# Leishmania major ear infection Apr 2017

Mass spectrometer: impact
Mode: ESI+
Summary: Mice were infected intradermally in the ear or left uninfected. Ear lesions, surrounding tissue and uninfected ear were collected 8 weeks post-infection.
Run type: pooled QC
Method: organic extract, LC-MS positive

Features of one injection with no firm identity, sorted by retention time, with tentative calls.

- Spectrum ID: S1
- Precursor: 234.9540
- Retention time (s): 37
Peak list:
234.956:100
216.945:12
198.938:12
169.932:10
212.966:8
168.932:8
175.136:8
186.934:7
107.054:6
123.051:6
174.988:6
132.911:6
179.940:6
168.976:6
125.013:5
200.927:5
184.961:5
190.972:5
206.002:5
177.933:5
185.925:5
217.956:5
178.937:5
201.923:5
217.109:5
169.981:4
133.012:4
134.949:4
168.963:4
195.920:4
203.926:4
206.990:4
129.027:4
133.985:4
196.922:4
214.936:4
Reads as inorganic or metal-containing ion. This scan alone may not settle the call.

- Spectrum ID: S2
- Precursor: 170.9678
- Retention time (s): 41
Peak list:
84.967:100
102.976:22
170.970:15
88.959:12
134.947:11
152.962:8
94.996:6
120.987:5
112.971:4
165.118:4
Reads as inorganic or metal-containing ion.

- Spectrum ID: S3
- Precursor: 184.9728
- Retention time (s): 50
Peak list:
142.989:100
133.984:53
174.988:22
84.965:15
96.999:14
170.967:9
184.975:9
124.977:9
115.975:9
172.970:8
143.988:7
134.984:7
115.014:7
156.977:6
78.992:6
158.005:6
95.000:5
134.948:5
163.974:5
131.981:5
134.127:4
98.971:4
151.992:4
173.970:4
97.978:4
Reads as inorganic or metal-containing ion.
